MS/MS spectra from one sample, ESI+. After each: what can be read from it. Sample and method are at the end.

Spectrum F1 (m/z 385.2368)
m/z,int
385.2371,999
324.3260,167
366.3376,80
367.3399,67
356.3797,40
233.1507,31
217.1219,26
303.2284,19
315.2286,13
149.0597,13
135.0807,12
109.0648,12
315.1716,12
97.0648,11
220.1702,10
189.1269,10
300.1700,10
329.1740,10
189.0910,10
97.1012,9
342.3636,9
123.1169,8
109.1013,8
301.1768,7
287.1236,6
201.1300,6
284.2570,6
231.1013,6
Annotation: Low-mass fragments fit 135.0807 C9H11O+, 97.1012 C7H13+. tR 28.5 min.

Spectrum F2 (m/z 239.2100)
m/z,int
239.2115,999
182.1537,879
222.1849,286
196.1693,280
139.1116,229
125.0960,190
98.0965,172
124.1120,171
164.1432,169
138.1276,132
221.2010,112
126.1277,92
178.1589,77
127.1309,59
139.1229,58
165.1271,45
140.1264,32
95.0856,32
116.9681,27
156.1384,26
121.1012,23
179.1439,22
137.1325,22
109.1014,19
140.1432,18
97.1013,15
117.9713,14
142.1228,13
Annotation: Neutral losses: NH3 to 222.1849, H2O to 221.2010. Main product ions: 222.1849 C14H24NO+, 196.1693 C12H22NO+, 182.1537 C11H20NO+, 139.1116 C9H15O+. C14H27N2O+; most likely C14H26N2O as [M+H]+. No structure assigned. tR 28.2 min.

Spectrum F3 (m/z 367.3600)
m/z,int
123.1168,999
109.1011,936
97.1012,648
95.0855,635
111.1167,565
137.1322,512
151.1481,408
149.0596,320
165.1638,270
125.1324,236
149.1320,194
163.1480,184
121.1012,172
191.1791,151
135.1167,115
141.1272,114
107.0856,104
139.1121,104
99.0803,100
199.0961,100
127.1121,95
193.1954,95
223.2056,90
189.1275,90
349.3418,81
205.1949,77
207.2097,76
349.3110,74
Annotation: Low-mass fragments fit 165.1638 C12H21+, 151.1481 C11H19+, 137.1322 C10H17+, 123.1168 C9H15+, 111.1167 C8H15+, 109.1011 C8H13+, 97.1012 C7H13+, 95.0855 C7H11+. tR 28.6 min.

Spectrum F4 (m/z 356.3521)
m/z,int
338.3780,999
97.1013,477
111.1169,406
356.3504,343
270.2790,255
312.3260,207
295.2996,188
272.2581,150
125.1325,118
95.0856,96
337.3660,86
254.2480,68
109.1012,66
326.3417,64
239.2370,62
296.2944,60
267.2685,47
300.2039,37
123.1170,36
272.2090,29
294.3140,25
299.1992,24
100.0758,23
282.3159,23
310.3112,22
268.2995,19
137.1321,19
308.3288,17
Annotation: Best ion formula, uncertain: C22H46NO2+. A better scan would help confirm this. tR 28.8 min.

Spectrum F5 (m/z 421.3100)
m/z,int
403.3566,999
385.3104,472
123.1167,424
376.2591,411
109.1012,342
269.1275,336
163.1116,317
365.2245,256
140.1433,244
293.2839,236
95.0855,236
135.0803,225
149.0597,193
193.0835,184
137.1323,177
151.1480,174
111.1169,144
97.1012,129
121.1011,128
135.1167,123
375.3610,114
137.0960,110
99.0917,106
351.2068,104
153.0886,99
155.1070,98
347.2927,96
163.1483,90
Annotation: Low-mass fragments fit 151.1480 C11H19+, 140.1433 C9H18N+, 137.1323 C10H17+, 123.1167 C9H15+, 111.1169 C8H15+, 109.1012 C8H13+, 97.1012 C7H13+, 95.0855 C7H11+. tR 28.2 min.

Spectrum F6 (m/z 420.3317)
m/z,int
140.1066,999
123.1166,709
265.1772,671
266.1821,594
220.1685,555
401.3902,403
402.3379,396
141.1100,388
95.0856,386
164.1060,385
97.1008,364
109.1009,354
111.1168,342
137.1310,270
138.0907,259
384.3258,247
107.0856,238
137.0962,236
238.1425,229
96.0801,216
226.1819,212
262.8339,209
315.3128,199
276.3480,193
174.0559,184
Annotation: Best ion formula, uncertain: C22H46NO6+. A better scan would help confirm this. tR 28.7 min.
Chance of each structure for C22H42O6 [M+NH4]+: Span 40, CCCCCCCCCCCCCCCC(=O)OCC(O)C1OCC(O)C1O 0.22; not listed 0.78

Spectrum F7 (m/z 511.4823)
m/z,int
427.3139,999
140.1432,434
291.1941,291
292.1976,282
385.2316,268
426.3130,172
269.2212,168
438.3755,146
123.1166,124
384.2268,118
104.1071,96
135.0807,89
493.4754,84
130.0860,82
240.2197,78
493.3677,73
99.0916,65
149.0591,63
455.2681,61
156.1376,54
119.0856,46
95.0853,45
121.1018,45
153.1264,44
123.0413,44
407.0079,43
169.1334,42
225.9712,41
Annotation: Low-mass fragments fit 140.1432 C9H18N+, 135.0807 C9H11O+, 123.1166 C9H15+, 104.1071 C5H14NO+, 99.0916 C5H11N2+. tR 28.7 min.

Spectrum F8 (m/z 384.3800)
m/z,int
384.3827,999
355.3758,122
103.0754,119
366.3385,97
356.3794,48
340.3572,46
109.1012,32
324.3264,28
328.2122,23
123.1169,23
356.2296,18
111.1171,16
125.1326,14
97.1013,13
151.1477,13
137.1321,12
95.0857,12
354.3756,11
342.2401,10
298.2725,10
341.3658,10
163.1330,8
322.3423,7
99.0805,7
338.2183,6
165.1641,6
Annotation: Low-mass fragments fit 151.1477 C11H19+, 137.1321 C10H17+, 125.1326 C9H17+, 123.1169 C9H15+, 111.1171 C8H15+, 109.1012 C8H13+, 97.1013 C7H13+, 95.0857 C7H11+. tR 28.8 min.

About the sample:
Sample origin: Homo sapiens
Mass spectrometer: LTQ Orbitrap Velos
This injection: material: primary human airway epithelial cells; time: 24 h; method: lipidomics LC-MS/MS positive mode, HSS T3 column, LTQ Orbitrap Velos; treatment: icMERS-CoV infection
Data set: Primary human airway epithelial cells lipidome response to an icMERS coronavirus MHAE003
